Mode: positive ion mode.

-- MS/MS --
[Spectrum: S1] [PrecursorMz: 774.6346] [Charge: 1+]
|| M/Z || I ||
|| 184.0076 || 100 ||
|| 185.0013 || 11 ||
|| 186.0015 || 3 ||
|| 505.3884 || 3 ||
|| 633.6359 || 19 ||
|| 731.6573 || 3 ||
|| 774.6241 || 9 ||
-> Best ion formula, uncertain: C44H89NO7P+. This scan alone may not settle the call. Retention time: 3682 s.

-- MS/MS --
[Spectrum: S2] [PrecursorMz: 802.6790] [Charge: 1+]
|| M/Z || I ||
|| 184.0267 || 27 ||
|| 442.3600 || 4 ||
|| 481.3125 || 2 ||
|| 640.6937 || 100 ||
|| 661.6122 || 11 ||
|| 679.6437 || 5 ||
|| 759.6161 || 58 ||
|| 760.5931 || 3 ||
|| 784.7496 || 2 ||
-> Best ion formula, uncertain: C46H92NO9+. This scan alone may not settle the call. Retention time: 3683 s.

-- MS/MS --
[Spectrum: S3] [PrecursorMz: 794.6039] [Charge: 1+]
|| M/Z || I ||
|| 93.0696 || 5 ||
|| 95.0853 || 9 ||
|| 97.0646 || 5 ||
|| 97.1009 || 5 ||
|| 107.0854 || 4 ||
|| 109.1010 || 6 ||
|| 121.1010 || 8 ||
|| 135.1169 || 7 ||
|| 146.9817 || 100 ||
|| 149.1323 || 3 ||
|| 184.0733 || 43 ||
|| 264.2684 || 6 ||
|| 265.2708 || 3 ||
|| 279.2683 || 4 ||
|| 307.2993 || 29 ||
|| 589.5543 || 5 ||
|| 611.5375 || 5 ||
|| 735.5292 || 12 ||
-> Tentatively the lipid PC O-36:2 (C44H86NO7P, [M+Na]+). Confidence 0.65. Retention time: 3683 s.
Fragment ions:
  735.5292 C41H77NaO7P+ loss of C3H9N
  307.2993 C21H39O+
  279.2683 C19H35O+
  264.2684 C18H34N+
  146.9817 C2H5NaO4P+
  135.1169 C10H15+
  121.1010 C9H13+
  109.1010 C8H13+
  107.0854 C8H11+
  97.1009 C7H13+
  97.0646 C6H9O+
  95.0853 C7H11+
  93.0696 C7H9+

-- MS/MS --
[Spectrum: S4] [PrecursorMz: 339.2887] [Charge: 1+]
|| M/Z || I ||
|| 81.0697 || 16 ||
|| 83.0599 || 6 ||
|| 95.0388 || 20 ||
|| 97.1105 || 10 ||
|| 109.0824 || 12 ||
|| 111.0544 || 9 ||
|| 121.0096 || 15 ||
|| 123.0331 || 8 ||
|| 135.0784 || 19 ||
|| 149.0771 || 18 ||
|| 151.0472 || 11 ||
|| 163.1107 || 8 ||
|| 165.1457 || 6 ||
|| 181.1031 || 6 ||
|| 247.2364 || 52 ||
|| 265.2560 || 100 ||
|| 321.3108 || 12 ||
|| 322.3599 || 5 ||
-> Best ion formula, uncertain: C21H39O3+. Retention time: 3685 s.

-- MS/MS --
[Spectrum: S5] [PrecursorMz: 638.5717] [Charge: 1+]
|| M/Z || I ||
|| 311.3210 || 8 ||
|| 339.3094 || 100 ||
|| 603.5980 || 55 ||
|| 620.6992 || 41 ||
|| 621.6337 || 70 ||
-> Likely inorganic or metal-containing ion. This scan alone may not settle the call. Confidence 0.78. Retention time: 3689 s.

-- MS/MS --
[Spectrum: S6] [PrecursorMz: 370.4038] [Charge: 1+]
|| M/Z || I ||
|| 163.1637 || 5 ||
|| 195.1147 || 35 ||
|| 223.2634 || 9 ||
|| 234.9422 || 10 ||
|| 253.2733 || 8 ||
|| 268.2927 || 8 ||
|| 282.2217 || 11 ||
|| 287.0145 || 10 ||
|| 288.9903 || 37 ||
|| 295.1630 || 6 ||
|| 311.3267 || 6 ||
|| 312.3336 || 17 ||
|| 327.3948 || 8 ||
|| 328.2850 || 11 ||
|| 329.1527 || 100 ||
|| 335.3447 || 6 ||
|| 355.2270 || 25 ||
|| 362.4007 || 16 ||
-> Composition C24H52NO+; not identified further. This scan alone may not settle the call. Much of the strong signal is not assigned to this ion. Retention time: 3692 s.

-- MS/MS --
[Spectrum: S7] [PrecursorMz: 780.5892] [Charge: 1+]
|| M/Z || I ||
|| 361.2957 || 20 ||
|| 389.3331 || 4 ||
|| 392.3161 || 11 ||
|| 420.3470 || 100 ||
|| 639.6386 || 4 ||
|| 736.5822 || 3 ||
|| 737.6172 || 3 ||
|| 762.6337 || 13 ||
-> Composition C45H83NO7P+; not identified further. This scan alone may not settle the call. Confidence 0.94. Retention time: 3694 s.
Fragment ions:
  420.3470 C26H46NO3+
  392.3161 C24H42NO3+

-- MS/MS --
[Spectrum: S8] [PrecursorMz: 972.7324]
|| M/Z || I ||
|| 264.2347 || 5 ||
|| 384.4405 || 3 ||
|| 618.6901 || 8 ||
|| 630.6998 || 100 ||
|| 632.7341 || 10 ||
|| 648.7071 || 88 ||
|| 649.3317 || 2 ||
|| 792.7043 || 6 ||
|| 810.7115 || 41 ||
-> Composition C54H102NO13+; not identified further. This scan alone may not settle the call. Retention time: 3697 s.

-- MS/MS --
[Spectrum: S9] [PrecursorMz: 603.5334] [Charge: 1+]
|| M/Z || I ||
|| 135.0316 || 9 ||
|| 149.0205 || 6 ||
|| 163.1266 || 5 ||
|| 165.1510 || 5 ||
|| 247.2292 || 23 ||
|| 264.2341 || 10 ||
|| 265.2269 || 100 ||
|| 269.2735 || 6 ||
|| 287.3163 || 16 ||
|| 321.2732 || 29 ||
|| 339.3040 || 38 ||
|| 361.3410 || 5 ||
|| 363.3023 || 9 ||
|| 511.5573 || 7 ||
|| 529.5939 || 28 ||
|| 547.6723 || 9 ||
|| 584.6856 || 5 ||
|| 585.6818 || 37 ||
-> Composition C39H71O4+; not identified further. This scan alone may not settle the call. Retention time: 3698 s.

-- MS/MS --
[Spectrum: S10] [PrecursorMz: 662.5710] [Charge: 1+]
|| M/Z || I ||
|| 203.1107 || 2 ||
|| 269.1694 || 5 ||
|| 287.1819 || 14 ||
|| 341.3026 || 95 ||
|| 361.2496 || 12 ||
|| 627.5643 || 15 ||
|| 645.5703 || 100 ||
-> Best ion formula, uncertain: C41H76NO5+. This scan alone may not settle the call. Retention time: 3701 s.

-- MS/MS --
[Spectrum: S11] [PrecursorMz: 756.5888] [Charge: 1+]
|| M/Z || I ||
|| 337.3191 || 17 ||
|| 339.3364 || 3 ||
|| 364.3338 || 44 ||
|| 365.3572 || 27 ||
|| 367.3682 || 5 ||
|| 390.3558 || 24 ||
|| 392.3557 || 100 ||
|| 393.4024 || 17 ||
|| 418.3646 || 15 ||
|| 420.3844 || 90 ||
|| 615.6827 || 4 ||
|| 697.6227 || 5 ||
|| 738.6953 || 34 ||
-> Composition C43H83NO7P+; not identified further. This scan alone may not settle the call. Confidence 0.91. Retention time: 3702 s.
Fragment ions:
  420.3844 C27H50NO2+
  390.3558 C22H48NO4+

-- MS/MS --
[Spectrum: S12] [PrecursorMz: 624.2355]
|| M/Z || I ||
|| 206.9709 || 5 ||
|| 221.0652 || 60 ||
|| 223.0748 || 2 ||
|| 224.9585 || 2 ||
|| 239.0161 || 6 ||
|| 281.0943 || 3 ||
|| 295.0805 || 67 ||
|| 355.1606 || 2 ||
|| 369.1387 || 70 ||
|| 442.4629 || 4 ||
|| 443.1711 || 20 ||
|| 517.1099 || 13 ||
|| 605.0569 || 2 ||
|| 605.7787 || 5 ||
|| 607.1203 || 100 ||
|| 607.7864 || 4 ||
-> Likely siloxane background ion. This scan alone may not settle the call. Confidence 0.93. Retention time: 3711 s.

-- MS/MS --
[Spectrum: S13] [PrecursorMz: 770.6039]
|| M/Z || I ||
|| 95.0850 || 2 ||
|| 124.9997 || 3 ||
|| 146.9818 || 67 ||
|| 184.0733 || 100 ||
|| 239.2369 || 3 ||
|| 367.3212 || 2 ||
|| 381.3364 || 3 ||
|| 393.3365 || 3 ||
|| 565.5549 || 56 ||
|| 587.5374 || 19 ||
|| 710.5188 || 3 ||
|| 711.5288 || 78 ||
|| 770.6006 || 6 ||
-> Best ion formula, uncertain: C42H86NNaO7P+. Confidence 0.81. Retention time: 3711 s.
Fragment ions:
  770.6006 C42H86NNaO7P+ precursor
  711.5288 C39H77NaO7P+ loss of C3H9N
  565.5549 C37H73O3+
  146.9818 C2H5NaO4P+

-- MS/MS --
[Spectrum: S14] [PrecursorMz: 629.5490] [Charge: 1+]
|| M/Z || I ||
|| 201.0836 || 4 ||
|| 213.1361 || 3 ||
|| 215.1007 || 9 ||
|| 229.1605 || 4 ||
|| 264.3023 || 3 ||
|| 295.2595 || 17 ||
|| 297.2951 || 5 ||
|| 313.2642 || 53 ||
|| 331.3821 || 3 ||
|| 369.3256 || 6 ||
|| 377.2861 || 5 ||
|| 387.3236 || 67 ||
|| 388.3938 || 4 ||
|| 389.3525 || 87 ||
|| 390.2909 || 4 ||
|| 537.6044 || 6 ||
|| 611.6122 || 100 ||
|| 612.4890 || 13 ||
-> Composition C41H73O4+; not identified further. This scan alone may not settle the call. Much of the strong signal is not assigned to this ion. Retention time: 3714 s.

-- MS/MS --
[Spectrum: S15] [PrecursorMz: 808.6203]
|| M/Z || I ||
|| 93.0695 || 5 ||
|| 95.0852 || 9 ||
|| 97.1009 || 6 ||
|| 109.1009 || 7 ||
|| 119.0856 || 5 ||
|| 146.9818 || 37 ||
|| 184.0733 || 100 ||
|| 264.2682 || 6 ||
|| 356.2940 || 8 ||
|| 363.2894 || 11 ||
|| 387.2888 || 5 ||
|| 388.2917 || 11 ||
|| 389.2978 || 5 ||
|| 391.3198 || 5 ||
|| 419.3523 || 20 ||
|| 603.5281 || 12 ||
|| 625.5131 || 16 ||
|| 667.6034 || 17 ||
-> Best ion formula, uncertain: C47H87NO7P+. Confidence 0.84. Retention time: 3719 s.
Fragment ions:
  667.6034 C45H79O3+
  419.3523 C27H47O3+
  391.3198 C25H43O3+
  387.2888 C25H39O3+
  363.2894 C23H39O3+
  356.2940 C24H38NO+
  264.2682 C18H34N+
  184.0733 C5H15NO4P+
  119.0856 C9H11+
  109.1009 C8H13+
  97.1009 C7H13+
  95.0852 C7H11+
  93.0695 C7H9+

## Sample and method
Species: Homo sapiens
Mass spectrometer: LTQ Orbitrap Velos
Preparation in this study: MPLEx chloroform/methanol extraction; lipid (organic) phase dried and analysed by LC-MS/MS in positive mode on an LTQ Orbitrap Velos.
Method: lipidomics, positive mode
Treatment: MERS-CoV delta35 mutant infection
Time: 0 hours
Material: Calu-3 2B4 cells
Project: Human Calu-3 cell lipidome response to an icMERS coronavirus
